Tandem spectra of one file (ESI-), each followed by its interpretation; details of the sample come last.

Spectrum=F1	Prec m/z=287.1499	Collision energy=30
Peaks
50.9701   4%
59.0138   100% = C2H3O2-
87.0081   7% = C3H3O3-
109.0694   5%
129.1728   4%
203.9735   9%
227.9732   9%
Best ion formula, uncertain: C14H23O6-. (p = 0.57) The spectrum may be mixed. Observed at 7.7 min.

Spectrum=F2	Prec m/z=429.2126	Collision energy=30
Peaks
59.0139   100% = C2H3O2-
71.8890   22%
87.0086   24% = C3H3O3-
113.0611   28% = C6H9O2-
114.9903   19%
Best ion formula, uncertain: C21H33O9-. A better scan would help confirm this. (p = 0.85) The spectrum may be mixed. Observed at 7.7 min.

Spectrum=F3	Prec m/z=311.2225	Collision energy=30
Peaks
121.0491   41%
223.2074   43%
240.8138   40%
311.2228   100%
Best ion formula, uncertain: C18H31O4-. The spectrum may be mixed. Observed at 7.7 min.

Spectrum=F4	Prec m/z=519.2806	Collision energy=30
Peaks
59.0139   100% = C2H3O2-
145.0509   85% = C6H9O4-
250.1264   71%
347.4044   78%
Best ion formula, uncertain: C25H43O11-. Another ion of the same compound would help confirm this. (p = 0.74). Observed at 7.7 min.

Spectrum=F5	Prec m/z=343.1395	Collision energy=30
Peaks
59.0139   100% = C2H3O2-
60.0196   28%
87.0528   29%
193.9164   34%
Best ion formula, uncertain: C16H23O8-. (p = 0.72) The spectrum may be mixed. Observed at 7.7 min.

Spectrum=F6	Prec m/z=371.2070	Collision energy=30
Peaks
59.0139   100% = C2H3O2-
80.9199   25%
87.0091   28% = C3H3O3-
163.1689   22%
306.7170   25%
321.2390   25%
371.2079   50% = C19H31O7- (precursor)
Best ion formula, uncertain: C19H31O7-. (p = 0.65) The spectrum may be mixed. Observed at 7.7 min.

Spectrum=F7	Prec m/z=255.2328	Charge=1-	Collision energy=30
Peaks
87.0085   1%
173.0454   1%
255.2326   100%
Best ion formula, uncertain: C16H31O2-. A better scan would help confirm this. Observed at 7.7 min.

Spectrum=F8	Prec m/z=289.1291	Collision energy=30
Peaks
57.0348   9% = C3H5O-
59.0139   100% = C2H3O2-
87.0085   9% = C3H3O3-
97.0661   12% = C6H9O-
99.0453   10% = C5H7O2-
113.0605   9% = C6H9O2-
229.1091   10% = C11H17O5-
289.1304   16% = C13H21O7- (precursor)
Best ion formula, uncertain: C13H21O7-. (p = 0.77) The spectrum may be mixed. Observed at 7.7 min.

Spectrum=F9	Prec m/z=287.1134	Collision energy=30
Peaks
52.0140   6%
59.0138   100% = C2H3O2-
72.9235   7%
87.0089   7% = C3H3O3-
113.0619   8%
141.9915   5%
203.9730   10%
227.9734   18%
287.1142   16% = C13H19O7- (precursor)
Best ion formula, uncertain: C13H19O7-. (p = 0.56) The spectrum may be mixed. Observed at 7.7 min.

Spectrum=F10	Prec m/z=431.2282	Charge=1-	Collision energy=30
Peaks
59.0139   100% = C2H3O2-
87.0088   52% = C3H3O3-
127.8598   26%
143.0717   38% = C7H11O3-
198.1005   22%
Ion formula C21H35O9-; adduct and structure open. A better scan would help confirm this. (p = 0.93). Observed at 7.7 min.

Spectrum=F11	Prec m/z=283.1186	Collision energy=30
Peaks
55.0290   68%
59.0136   70% = C2H3O2-
83.0501   90% = C5H7O-
99.0449   100% = C5H7O2-
201.0253   82%
Best ion formula, uncertain: C14H19O6-. (p = 0.78) The spectrum may be mixed. Observed at 7.7 min.

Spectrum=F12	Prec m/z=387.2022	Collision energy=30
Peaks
59.0137   100% = C2H3O2-
79.9327   18%
113.0609   19% = C6H9O2-
141.0175   23%
161.0287   18%
298.0835   16%
387.2021   39% = C19H31O8- (precursor)
Best ion formula, uncertain: C19H31O8-. (p = 0.53) The spectrum may be mixed. Observed at 7.7 min.

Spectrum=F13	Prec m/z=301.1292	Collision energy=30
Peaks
59.0139   100% = C2H3O2-
87.0086   24% = C3H3O3-
88.9454   18%
121.0302   20% = C7H5O2-
260.9702   18%
301.1303   33% = C14H21O7- (precursor)
Best ion formula, uncertain: C14H21O7-. (p = 0.75) The spectrum may be mixed. Observed at 7.7 min.

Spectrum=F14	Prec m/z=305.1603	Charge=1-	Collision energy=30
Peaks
58.9483   18%
59.0139   100% = C2H3O2-
62.9522   16%
97.0663   16% = C6H9O-
113.0614   16% = C6H9O2-
117.0854   16%
141.0173   61%
Best ion formula, uncertain: C14H25O7-. A better scan would help confirm this. (p = 0.79) The spectrum may be mixed. Observed at 7.7 min.

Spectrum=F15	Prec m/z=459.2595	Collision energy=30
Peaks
59.0139   100% = C2H3O2-
113.0610   35% = C6H9O2-
121.1435   24%
Best ion formula, uncertain: C23H39O9-. (p = 0.64) The spectrum may be mixed. Observed at 7.7 min.

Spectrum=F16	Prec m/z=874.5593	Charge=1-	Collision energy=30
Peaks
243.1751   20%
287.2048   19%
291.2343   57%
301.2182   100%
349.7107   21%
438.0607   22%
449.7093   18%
A weak lead: PC 40:8, C48H80NO8P, [M+HCOO]-. Observed at 7.7 min.

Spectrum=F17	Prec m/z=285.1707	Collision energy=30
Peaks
59.0138   100% = C2H3O2-
87.0090   53% = C3H3O3-
121.0296   59% = C7H5O2-
173.0474   24%
285.1725   35% = C15H25O5- (precursor)
Best ion formula, uncertain: C15H25O5-. (p = 0.85) The spectrum may be mixed. Observed at 7.7 min.

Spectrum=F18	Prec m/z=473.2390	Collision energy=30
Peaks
59.0139   100% = C2H3O2-
87.0086   35% = C3H3O3-
311.6718   25%
Best ion formula, uncertain: C23H37O10-. Another ion of the same compound would help confirm this. (p = 0.73) The spectrum may be mixed. Observed at 7.7 min.

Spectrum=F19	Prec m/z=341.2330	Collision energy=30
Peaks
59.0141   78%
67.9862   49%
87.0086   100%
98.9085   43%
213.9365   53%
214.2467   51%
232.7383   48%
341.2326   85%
Best ion formula, uncertain: C19H33O5-. The spectrum may be mixed. Observed at 7.7 min.

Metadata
Organism: Caenorhabditis elegans
Acquired on: Thermo Orbitrap ID-X Tribrid
Genotype: osm-8(dr170) mutant
Method: negative mode lipidomics, C18
Medium: NGM plates with OP50, 51 mM NaCl
Material: whole worms (day 1 adults)
Time: day 1 adult
Run details: sample source: C.Elegans tissue
Dataset: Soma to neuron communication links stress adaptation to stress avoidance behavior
